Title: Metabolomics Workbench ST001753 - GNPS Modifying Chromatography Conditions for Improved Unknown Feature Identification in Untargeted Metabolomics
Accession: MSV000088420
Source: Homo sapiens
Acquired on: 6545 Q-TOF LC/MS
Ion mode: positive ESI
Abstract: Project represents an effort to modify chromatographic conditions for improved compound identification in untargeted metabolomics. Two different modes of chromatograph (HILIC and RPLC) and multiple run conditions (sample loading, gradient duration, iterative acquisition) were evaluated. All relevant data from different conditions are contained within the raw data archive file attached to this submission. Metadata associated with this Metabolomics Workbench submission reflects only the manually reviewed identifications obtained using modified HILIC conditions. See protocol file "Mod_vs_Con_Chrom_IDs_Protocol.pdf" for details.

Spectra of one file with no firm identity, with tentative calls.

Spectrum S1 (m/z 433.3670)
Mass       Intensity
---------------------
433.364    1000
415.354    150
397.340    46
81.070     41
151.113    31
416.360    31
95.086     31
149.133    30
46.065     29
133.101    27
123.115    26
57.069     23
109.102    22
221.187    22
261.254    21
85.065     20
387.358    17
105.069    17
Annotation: By mass alone: 133.101 C10H13+, 105.069 C8H9+, 95.086 C7H11+, 85.065 C5H9O+, 81.070 C6H9+, 46.065 C2H8N+.

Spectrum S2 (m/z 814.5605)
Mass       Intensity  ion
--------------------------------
778.536    1000       C44H77NO8P+ (loss of 2 H2O)
796.547    969        C44H79NO9P+ (loss of H2O)
184.072    853        C5H15NO4P+
646.405    308        C33H61NO9P+
814.552    170        C44H81NO10P+ precursor
797.547    146
779.537    144
86.096     51         C5H12N+
647.412    48
185.076    47
Annotation: Tentatively the lipid PC O-36:5;O3 (C44H80NO10P, [M+H]+).

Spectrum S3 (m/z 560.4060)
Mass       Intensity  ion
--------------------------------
560.403    1000       C28H60NNaO6P+ precursor
501.330    649        C25H51NaO6P+ (loss of C3H9N)
104.107    647        C5H14NO+
86.096     112        C5H12N+
502.334    72
320.227    48
319.220    41
542.460    20
146.979    14
Annotation: Likely the lipid LPC O-20:0 (C28H60NO6P, [M+Na]+).

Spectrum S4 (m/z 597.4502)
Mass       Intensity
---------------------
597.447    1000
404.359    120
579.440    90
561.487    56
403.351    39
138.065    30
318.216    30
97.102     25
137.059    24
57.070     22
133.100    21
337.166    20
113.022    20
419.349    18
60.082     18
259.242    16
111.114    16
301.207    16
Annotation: Neutral losses: H2O to 579.440. By mass alone: 57.070 C4H9+.

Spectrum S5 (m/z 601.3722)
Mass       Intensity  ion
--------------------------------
601.370    1000       C33H54NaO8+ precursor
199.021    506        C6H8NaO6+
425.338    81         C27H46NaO2+
181.010    80         C6H6NaO5+
426.338    11
Annotation: Ion C33H54NaO8+, likely [M+Na]+ of C33H54O8; structure open.
Ranked candidates for C33H54O8 [M+Na]+: CC(C)CC(=O)CC(C)C1CCC2C3CCC4CC(OC5OC(C(=O)O)C(O)C(O)C5O)CCC4(C)C3CCC12C: 0.12; none of these: 0.88

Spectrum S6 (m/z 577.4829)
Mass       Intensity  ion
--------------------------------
577.480    1000       C36H65O5+ precursor
559.470    385        C36H63O4+ (loss of H2O)
279.231    244        C18H31O2+
147.117    238        C11H15+
165.128    205
95.086     203        C7H11+
81.069     123        C6H9+
97.101     114        C7H13+
83.085     110        C6H11+
55.055     107        C4H7+
183.138    106        C11H19O2+
541.459    100        C36H61O3+ (loss of 2 H2O)
74.096     97
123.116    95         C9H15+
67.054     90         C5H7+
153.126    89
109.102    87
211.130    82
Annotation: Best ion formula, uncertain: C36H65O5+.

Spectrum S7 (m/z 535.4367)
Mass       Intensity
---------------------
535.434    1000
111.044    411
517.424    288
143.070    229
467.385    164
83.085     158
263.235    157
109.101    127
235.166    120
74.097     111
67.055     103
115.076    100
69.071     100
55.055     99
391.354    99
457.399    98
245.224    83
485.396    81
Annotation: Neutral losses: H2O to 517.424. By mass alone: 143.070 C7H11O3+, 111.044 C6H7O2+, 109.101 C8H13+, 83.085 C6H11+, 74.097 C4H12N+, 67.055 C5H7+.

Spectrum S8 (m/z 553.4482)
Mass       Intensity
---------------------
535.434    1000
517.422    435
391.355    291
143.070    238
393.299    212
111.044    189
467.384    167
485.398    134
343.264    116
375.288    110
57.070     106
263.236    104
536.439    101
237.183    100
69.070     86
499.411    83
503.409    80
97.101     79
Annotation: Formula candidates: C33H61O6+ (79% of fragment height). If right, neutral C33H60O6, [M+H]+. Under C33H61O6+: assigned ions: 535.434 C33H59O5+, 517.422 C33H57O4+, 503.409 C32H55O4+, 499.411 C33H55O3+, 485.398 C32H53O3+, 393.299 C24H41O4+, 391.355 C26H47O2+, 263.236 C18H31O+, 237.183 C15H25O2+, 143.070 C7H11O3+, 111.044 C6H7O2+, 97.101 C7H13+, 69.070 C5H9+, 57.070 C4H9+.
